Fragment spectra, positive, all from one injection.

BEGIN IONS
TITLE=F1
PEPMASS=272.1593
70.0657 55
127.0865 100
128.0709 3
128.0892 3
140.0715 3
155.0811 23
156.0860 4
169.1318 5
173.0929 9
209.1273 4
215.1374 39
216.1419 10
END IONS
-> Ion C12H22N3O4+, likely [M+H]+ of C12H21N3O4; structure open. A better scan would help confirm this. Estimated probability 0.77. Elutes at 0.5 min.
Annotated peaks: 155.0811 C7H11N2O2+ (loss of C5H11NO2); 127.0865 C6H11N2O+ (loss of C6H11NO3); 70.0657 C4H8N+
Candidates for C12H21N3O4 [M+H]+, with the chance of each: 16% Gly-Pro-Val, CC(C)C(NC(=O)C1CCCN1C(=O)CN)C(=O)O; 4% CCOC(=O)C(C)NC(=O)C1CCCN1C(=O)CN (in silico); 80% none of these

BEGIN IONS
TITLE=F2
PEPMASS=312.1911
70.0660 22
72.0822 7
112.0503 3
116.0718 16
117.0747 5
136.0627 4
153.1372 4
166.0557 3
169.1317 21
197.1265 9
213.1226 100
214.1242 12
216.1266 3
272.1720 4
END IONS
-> Tentatively Val-pro-pro, CC(C)C(N)C(=O)N1CCCC1C(=O)N1CCCC1C(=O)O or a related isomer (C15H25N3O4, [M+H]+). A better scan would help confirm this. Estimated probability 0.69. Elutes at 0.5 min.
Annotated peaks: 213.1226 C10H17N2O3+ (loss of C5H9NO)
Candidates for C15H25N3O4 [M+H]+, with the chance of each: 40% Val-pro-pro, CC(C)C(N)C(=O)N1CCCC1C(=O)N1CCCC1C(=O)O; 4% CCCC(N)C(=O)N1CCCC1C(=O)N1CCCC1C(=O)O (in silico); 56% none of these

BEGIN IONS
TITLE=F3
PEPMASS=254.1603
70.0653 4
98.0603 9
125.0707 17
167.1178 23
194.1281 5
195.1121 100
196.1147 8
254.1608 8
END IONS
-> Tentatively Verpacamide A, NC(N)=NCCCC1NC(=O)C2CCCN2C1=O or a related isomer (C11H19N5O2, [M+H]+). Estimated probability 0.59. Elutes at 0.6 min.
Annotated peaks: 254.1608 C11H20N5O2+ (precursor); 195.1121 C10H15N2O2+ (loss of CH5N3); 194.1281 C10H16N3O+ (loss of CH4N2O); 167.1178 C9H15N2O+ (loss of C2H5N3O); 125.0707 C6H9N2O+ (loss of C5H11N3O); 98.0603 C5H8NO+ (loss of C6H12N4O); 70.0653 C4H8N+ (loss of C7H12N4O2)
Candidates for C11H19N5O2 [M+H]+, with the chance of each: 59% Verpacamide A, NC(N)=NCCCC1NC(=O)C2CCCN2C1=O; 41% none of these

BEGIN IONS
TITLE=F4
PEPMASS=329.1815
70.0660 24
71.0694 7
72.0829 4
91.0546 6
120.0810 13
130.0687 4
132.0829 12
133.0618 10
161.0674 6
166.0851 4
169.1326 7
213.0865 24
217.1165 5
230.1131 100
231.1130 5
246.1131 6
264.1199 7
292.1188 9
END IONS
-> Tentatively Val-Pro-Asn, CC(C)C(N)C(=O)N1CCCC1C(=O)NC(CC(N)=O)C(=O)O or a related isomer (C14H24N4O5, [M+H]+). Estimated probability 0.51. Elutes at 0.6 min.
Annotated peaks: 231.1130 C13H15N2O2+ (loss of CH10N2O3); 230.1131 C9H16N3O4+ (loss of C5H9NO); 213.0865 C9H13N2O4+ (loss of C5H12N2O); 169.1326 C9H17N2O+ (loss of C5H8N2O4); 166.0851 C9H12NO2+ (loss of C5H13N3O3); 161.0674 C4H9N4O3+ (loss of C10H16O2); 120.0810 C8H10N+; 91.0546 C7H7+; 70.0660 C4H8N+
Candidates for C14H24N4O5 [M+H]+, with the chance of each: 39% Val-Pro-Asn, CC(C)C(N)C(=O)N1CCCC1C(=O)NC(CC(N)=O)C(=O)O; 61% none of these

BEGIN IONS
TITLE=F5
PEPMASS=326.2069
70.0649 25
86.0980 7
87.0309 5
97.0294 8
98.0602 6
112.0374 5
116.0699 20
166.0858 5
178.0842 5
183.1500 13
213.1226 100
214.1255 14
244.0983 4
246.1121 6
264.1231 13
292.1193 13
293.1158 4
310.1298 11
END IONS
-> Ion C16H28N3O4+, likely [M+H]+ of C16H27N3O4; structure open. A better scan would help confirm this. Estimated probability 0.79. Elutes at 0.7 min.
Annotated peaks: 213.1226 C10H17N2O3+ (loss of C6H11NO); 166.0858 C9H12NO2+ (loss of C7H16N2O2); 116.0699 C5H10NO2+; 98.0602 C5H8NO+; 70.0649 C4H8N+
Candidates for C16H27N3O4 [M+H]+, with the chance of each: 32% Ile-Pro-Pro, CCC(C)C(N)C(=O)N1CCCC1C(=O)N1CCCC1C(=O)O; 27% Leu-Pro-Pro, CC(C)CC(N)C(=O)N1CCCC1C(=O)N1CCCC1C(=O)O; 41% none of these

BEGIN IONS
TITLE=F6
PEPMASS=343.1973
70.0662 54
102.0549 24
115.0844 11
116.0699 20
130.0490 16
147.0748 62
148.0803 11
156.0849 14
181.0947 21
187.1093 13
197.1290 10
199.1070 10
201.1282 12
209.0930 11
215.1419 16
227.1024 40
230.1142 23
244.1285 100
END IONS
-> Ion C15H27N4O5+, likely [M+H]+ of C15H26N4O5; structure open. Estimated probability 0.88. Elutes at 0.8 min.
Annotated peaks: 244.1285 C10H18N3O4+ (loss of C5H9NO); 227.1024 C10H15N2O4+ (loss of C5H12N2O); 215.1419 C13H17N3+•; 199.1070 C9H15N2O3+ (loss of C6H12N2O2); 197.1290 C10H17N2O2+ (loss of C5H10N2O3); 187.1093 C11H13N3+•; 130.0490 C5H8NO3+; 116.0699 C5H10NO2+; 102.0549 C4H8NO2+
Candidates for C15H26N4O5 [M+H]+, with the chance of each: 48% Val-Pro-Gln, CC(C)C(N)C(=O)N1CCCC1C(=O)NC(CCC(N)=O)C(=O)O; 52% none of these

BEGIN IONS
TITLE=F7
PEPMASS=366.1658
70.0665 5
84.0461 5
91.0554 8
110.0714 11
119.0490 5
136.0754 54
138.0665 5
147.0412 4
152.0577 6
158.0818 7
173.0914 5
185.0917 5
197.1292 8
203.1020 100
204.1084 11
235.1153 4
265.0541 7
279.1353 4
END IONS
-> Tentative composition C17H24N3O6+. Estimated probability 0.54. Elutes at 0.8 min.
Annotated peaks: 203.1020 C8H15N2O4+ (loss of C9H9NO2); 185.0917 C8H13N2O3+ (loss of C9H11NO3); 173.0914 C7H13N2O3+ (loss of C10H11NO3); 158.0818 C7H12NO3+; 138.0665 C6H8N3O+; 136.0754 C8H10NO+; 119.0490 C8H7O+; 110.0714 C5H8N3+

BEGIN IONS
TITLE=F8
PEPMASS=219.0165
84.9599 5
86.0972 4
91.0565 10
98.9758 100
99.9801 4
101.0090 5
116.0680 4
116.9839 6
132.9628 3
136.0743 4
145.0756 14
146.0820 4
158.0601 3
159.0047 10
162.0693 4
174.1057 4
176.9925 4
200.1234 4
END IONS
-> Likely inorganic or metal-containing ion. Estimated probability 0.80. Elutes at 0.8 min.

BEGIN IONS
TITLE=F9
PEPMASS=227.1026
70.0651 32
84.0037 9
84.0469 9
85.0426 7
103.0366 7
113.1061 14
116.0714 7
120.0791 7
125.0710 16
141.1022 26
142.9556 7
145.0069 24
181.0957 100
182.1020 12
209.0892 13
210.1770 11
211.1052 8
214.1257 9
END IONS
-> Tentative composition C10H15N2O4+. Elutes at 0.9 min.

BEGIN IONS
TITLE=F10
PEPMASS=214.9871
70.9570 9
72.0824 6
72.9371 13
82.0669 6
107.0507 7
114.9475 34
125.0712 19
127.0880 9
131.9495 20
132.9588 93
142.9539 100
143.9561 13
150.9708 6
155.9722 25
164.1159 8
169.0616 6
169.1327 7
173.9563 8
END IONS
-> Likely inorganic or metal-containing ion. Estimated probability 0.80. Elutes at 0.9 min.

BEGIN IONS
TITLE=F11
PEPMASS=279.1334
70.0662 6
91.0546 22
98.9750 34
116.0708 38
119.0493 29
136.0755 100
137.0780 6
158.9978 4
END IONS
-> Tentatively tyrosyl-proline, NC(Cc1ccc(O)cc1)C(=O)N1CCCC1C(=O)O or a related isomer (C14H18N2O4, [M+H]+). Estimated probability 0.68. Elutes at 1.1 min.
Annotated peaks: 136.0755 C8H10NO+ (loss of C6H9NO3); 119.0493 C8H7O+ (loss of C6H12N2O3); 116.0708 C5H10NO2+ (loss of C9H9NO2); 91.0546 C7H7+ (loss of C7H12N2O4)
Candidates for C14H18N2O4 [M+H]+, with the chance of each: 68% tyrosyl-proline, NC(Cc1ccc(O)cc1)C(=O)N1CCCC1C(=O)O; 32% none of these

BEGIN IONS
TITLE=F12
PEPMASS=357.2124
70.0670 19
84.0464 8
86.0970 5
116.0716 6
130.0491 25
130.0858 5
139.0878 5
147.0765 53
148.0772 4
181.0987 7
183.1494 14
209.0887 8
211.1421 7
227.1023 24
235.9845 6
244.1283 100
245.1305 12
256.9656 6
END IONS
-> Tentatively Ile-Pro-Gln, CCC(C)C(N)C(=O)N1CCCC1C(=O)NC(CCC(N)=O)C(=O)O or a related isomer (C16H28N4O5, [M+H]+). Estimated probability 0.52. Elutes at 1.3 min.
Annotated peaks: 244.1283 C10H18N3O4+ (loss of C6H11NO); 227.1023 C10H15N2O4+ (loss of C6H14N2O); 183.1494 C10H19N2O+ (loss of C6H10N2O4); 147.0765 C5H11N2O3+; 130.0858 C6H12NO2+; 130.0491 C5H8NO3+; 86.0970 C5H12N+
Candidates for C16H28N4O5 [M+H]+, with the chance of each: 38% Ile-Pro-Gln, CCC(C)C(N)C(=O)N1CCCC1C(=O)NC(CCC(N)=O)C(=O)O; 20% Leu-Pro-Gln, CC(C)CC(N)C(=O)N1CCCC1C(=O)NC(CCC(N)=O)C(=O)O; 42% none of these

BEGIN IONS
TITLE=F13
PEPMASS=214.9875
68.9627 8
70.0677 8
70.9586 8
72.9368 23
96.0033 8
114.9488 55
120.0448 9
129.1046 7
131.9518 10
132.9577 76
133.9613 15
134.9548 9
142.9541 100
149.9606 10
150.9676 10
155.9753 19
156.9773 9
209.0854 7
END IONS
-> Likely inorganic or metal-containing ion. Estimated probability 0.80. Elutes at 1.5 min.

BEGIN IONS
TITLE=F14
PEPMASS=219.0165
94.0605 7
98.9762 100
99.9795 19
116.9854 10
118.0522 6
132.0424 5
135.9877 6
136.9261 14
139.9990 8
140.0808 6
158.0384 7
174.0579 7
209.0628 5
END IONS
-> Likely inorganic or metal-containing ion. Estimated probability 0.80. Elutes at 1.8 min.

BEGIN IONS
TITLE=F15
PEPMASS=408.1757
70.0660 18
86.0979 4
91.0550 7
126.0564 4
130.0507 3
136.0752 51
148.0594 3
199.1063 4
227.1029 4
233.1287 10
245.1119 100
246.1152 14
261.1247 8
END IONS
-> Likely Tyr-Pro-Glu, NC(Cc1ccc(O)cc1)C(=O)N1CCCC1C(=O)NC(CCC(=O)O)C(=O)O or a close isomer (C19H25N3O7, [M+H]+). Estimated probability 0.74. Elutes at 1.8 min.
Annotated peaks: 245.1119 C10H17N2O5+ (loss of C9H9NO2); 233.1287 C13H17N2O2+ (loss of C6H9NO5); 227.1029 C10H15N2O4+ (loss of C9H11NO3); 136.0752 C8H10NO+; 91.0550 C7H7+
Candidates for C19H25N3O7 [M+H]+, with the chance of each: 74% Tyr-Pro-Glu, NC(Cc1ccc(O)cc1)C(=O)N1CCCC1C(=O)NC(CCC(=O)O)C(=O)O; 26% none of these

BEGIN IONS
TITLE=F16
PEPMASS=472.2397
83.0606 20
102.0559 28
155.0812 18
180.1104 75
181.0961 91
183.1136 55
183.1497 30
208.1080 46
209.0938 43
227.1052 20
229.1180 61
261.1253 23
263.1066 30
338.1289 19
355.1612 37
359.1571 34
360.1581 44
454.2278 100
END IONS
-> Ion C20H34N5O8+, likely [M+H]+ of C20H33N5O8; structure open. Estimated probability 0.74. Elutes at 1.9 min.
Annotated peaks: 454.2278 C20H32N5O7+ (loss of H2O); 355.1612 C15H23N4O6+ (loss of C5H11NO2); 338.1289 C10H20N5O8+ (loss of C10H14); 261.1253 C17H15N3+•; 229.1180 C10H17N2O4+; 209.0938 C13H11N3+•; 208.1080 C10H14N3O2+; 183.1497 C10H19N2O+; 181.0961 C9H13N2O2+; 155.0812 C7H11N2O2+; 83.0606 C4H7N2+
Candidates for C20H33N5O8 [M+H]+, with the chance of each: 15% CC(C)C(NC(=O)C(CCC(=O)O)NC(=O)C1CCCN1C(=O)C(N)CCC(N)=O)C(=O)O (in silico); 85% none of these

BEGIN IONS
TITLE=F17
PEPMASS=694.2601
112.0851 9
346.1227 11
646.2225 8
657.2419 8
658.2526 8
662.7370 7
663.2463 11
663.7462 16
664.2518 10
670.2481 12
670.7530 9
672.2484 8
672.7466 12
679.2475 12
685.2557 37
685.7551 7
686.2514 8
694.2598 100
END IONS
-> Losses from the precursor: CH2O to 664.2518. No confident formula. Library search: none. Elutes at 2.0 min.

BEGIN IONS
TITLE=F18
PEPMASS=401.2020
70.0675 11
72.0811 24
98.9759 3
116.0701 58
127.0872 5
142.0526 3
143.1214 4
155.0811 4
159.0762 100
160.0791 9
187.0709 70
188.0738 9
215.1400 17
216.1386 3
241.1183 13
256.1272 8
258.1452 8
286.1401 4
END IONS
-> Ion C17H29N4O7+, likely [M+H]+ of C17H28N4O7; structure open. Estimated probability 0.81. Elutes at 2.1 min.
Annotated peaks: 258.1452 C11H20N3O4+ (loss of C6H9NO3); 241.1183 C11H17N2O4+ (loss of C6H12N2O3); 187.0709 C7H11N2O4+; 159.0762 C6H11N2O3+; 155.0811 C7H11N2O2+; 127.0872 C6H11N2O+; 116.0701 C5H10NO2+; 72.0811 C4H10N+

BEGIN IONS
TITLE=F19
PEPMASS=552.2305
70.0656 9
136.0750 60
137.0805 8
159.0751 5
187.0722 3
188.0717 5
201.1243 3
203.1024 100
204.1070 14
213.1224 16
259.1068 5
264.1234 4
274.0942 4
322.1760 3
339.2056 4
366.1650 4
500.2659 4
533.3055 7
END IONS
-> Tentatively CC(NC(=O)C(N)CC(=O)O)C(=O)NC(Cc1ccc(O)cc1)C(=O)N1CCCC1C(=O)NC(CO)C(=O)O or a related isomer (C24H33N5O10, [M+H]+). Estimated probability 0.51. Elutes at 2.1 min.
Annotated peaks: 259.1068 C14H15N2O3+; 213.1224 C10H17N2O3+; 203.1024 C8H15N2O4+; 136.0750 C8H10NO+; 70.0656 C4H8N+
Candidates for C24H33N5O10 [M+H]+, with the chance of each: 51% CC(NC(=O)C(N)CC(=O)O)C(=O)NC(Cc1ccc(O)cc1)C(=O)N1CCCC1C(=O)NC(CO)C(=O)O; 49% none of these

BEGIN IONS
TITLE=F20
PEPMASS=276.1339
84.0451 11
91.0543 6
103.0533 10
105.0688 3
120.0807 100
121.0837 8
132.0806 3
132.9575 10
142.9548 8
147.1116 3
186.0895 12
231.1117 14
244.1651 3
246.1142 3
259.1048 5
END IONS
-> Ion C14H18N3O3+, likely [M+H]+ of C14H17N3O3; structure open. A better scan would help confirm this. Estimated probability 0.73. Elutes at 2.1 min.
Annotated peaks: 231.1117 C13H15N2O2+ (loss of CH3NO); 120.0807 C8H10N+ (loss of C6H8N2O3); 103.0533 C8H7+ (loss of C6H11N3O3); 91.0543 C7H7+ (loss of C7H11N3O3); 84.0451 C4H6NO+ (loss of C10H12N2O2)

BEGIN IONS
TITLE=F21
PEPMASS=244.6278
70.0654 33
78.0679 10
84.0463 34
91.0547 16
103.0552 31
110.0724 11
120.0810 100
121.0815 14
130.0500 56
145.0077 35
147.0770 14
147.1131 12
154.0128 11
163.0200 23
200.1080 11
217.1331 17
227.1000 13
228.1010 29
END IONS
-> No confident formula. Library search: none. Elutes at 2.1 min.

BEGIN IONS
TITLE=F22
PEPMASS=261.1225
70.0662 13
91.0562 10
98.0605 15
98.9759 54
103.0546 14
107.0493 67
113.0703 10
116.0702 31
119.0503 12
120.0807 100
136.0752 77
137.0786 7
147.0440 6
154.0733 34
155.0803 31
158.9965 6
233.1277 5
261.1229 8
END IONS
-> Likely cyclo(tyrosyl-prolyl), O=C1NC(Cc2ccc(O)cc2)C(=O)N2CCCC12 or a close isomer (C14H16N2O3, [M+H]+). Class: Carboxylic acids and derivatives. Estimated probability 0.87. Elutes at 2.2 min.
Annotated peaks: 261.1229 C14H17N2O3+ (precursor); 233.1277 C13H17N2O2+ (loss of CO); 155.0803 C7H11N2O2+ (loss of C7H6O); 154.0733 C7H10N2O2+•; 147.0440 C9H7O2+ (loss of C5H10N2O); 136.0752 C8H10NO+ (loss of C6H7NO2); 120.0807 C8H10N+ (loss of C6H7NO3); 116.0702 C5H10NO2+ (loss of C9H7NO); 113.0703 C5H9N2O+ (loss of C9H8O2); 107.0493 C7H7O+ (loss of C7H10N2O2); 103.0546 C8H7+ (loss of C6H10N2O3); 98.0605 C5H8NO+ (loss of C9H9NO2)
Candidates for C14H16N2O3 [M+H]+, with the chance of each: 87% cyclo(tyrosyl-prolyl), O=C1NC(Cc2ccc(O)cc2)C(=O)N2CCCC12; 5% O=C1NC2CCCN(C2=O)C1Cc1ccc(O)cc1; 8% none of these

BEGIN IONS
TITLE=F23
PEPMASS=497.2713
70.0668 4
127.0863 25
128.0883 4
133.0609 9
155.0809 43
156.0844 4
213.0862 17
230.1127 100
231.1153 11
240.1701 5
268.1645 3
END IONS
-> Tentatively CCC(C)C(NC(=O)C1CCCN1C(=O)CN)C(=O)N1CCCC1C(=O)NC(CC(N)=O)C(=O)O or a related isomer (C22H36N6O7, [M+H]+). Estimated probability 0.52. Elutes at 2.2 min.
Annotated peaks: 240.1701 C12H22N3O2+; 230.1127 C9H16N3O4+; 213.0862 C9H13N2O4+; 155.0809 C7H11N2O2+; 133.0609 C4H9N2O3+; 127.0863 C6H11N2O+
Candidates for C22H36N6O7 [M+H]+, with the chance of each: 30% CCC(C)C(NC(=O)C1CCCN1C(=O)CN)C(=O)N1CCCC1C(=O)NC(CC(N)=O)C(=O)O; 10% CC(C)CC(NC(=O)C1CCCN1C(=O)CN)C(=O)N1CCCC1C(=O)NC(CC(N)=O)C(=O)O (in silico); 60% none of these

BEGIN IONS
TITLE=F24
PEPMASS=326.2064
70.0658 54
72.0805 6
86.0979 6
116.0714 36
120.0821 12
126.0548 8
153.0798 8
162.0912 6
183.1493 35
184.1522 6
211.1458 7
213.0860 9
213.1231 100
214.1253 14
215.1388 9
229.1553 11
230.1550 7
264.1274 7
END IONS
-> Tentatively Ile-Pro-Pro, CCC(C)C(N)C(=O)N1CCCC1C(=O)N1CCCC1C(=O)O or a related isomer (C16H27N3O4, [M+H]+). Estimated probability 0.50. Elutes at 2.2 min.
Annotated peaks: 215.1388 C10H19N2O3+ (loss of C6H9NO); 213.1231 C10H17N2O3+ (loss of C6H11NO); 213.0860 C9H13N2O4+ (loss of C7H15N); 183.1493 C10H19N2O+ (loss of C6H9NO3); 162.0912 C10H12NO+ (loss of C6H16N2O3); 126.0548 C6H8NO2+; 72.0805 C4H10N+; 70.0658 C4H8N+
Candidates for C16H27N3O4 [M+H]+, with the chance of each: 17% Ile-Pro-Pro, CCC(C)C(N)C(=O)N1CCCC1C(=O)N1CCCC1C(=O)O; 15% Leu-Pro-Pro, CC(C)CC(N)C(=O)N1CCCC1C(=O)N1CCCC1C(=O)O; 68% none of these

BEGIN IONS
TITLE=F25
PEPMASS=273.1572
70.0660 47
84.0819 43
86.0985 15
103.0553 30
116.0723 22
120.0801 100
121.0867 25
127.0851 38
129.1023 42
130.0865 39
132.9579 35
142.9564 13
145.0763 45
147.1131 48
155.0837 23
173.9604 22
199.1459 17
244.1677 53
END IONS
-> Fragments with one fitting formula: 147.1131 C6H15N2O2+, 130.0865 C6H12NO2+, 129.1023 C6H13N2O+, 120.0801 C8H10N+. Possible markers: 120.0801 (phenylalanine immonium). No confident formula. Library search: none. Elutes at 2.3 min.

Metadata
Organism: Pseudomonas aeruginosa
Acquired on: impact
Medium: LB
Setting: static 24-well plate, 37 C
Strain: PAO1
Time: 72 h
Title: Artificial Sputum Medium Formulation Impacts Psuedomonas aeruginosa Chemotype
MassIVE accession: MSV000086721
